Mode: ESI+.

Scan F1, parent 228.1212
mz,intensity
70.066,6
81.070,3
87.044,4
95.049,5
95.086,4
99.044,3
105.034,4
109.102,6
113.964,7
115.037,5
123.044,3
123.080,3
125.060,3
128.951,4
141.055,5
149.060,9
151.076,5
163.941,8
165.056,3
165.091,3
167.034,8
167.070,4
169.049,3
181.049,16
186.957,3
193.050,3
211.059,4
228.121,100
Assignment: Best ion formula, uncertain: C9H19NNaO4+. A better scan would help confirm this. It comes off at 0.6 min.

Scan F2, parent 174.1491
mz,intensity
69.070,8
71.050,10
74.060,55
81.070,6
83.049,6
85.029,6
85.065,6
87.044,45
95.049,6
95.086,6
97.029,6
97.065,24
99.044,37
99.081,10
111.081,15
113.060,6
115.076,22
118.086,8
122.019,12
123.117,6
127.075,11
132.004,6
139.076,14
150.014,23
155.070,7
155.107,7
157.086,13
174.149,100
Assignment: [M+H]+ of C9H19NO2; best candidate, uncertain: CC1(C)CC(O)CC(C)(C)N1O. It comes off at 0.6 min.
Assigned peaks: 69.070 = C5H9+; 71.050 = C4H7O+; 74.060 = C3H8NO+; 81.070 = C6H9+; 83.049 = C5H7O+; 85.029 = C4H5O2+; 85.065 = C5H9O+; 87.044 = C4H7O2+; 95.049 = C6H7O+; 95.086 = C7H11+; 97.065 = C6H9O+; 99.081 = C6H11O+; 111.081 = C7H11O+; 115.076 = C6H11O2+; 118.086 = C5H12NO2+; 174.149 = C9H20NO2+ (precursor)
Candidates for C9H19NO2 [M+H]+, with the chance of each: 0.55 CC1(C)CC(O)CC(C)(C)N1O; 0.03 3,3,7,7-tetramethyloxazepan-5-ol, CC1(C)CC(O)CC(C)(C)ON1; 0.42 other

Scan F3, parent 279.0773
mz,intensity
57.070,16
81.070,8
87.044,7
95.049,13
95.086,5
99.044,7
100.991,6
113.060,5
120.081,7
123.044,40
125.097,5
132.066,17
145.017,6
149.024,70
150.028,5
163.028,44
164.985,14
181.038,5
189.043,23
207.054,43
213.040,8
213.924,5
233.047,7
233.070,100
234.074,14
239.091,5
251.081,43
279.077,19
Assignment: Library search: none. No confident formula. By mass alone: 132.066 C5H10NO3+, 125.097 C8H13O+, 113.060 C6H9O2+, 87.044 C4H7O2+, 81.070 C6H9+, 57.070 C4H9+. It comes off at 0.6 min.

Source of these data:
Source: Homo sapiens
Mass spectrometer: Q Exactive
Material: feces
Method: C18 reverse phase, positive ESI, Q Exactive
Time: day 8
Extract: ethanol-water (9:1)
Keywords: SEED, untargeted metabolomics, fecal
Accession: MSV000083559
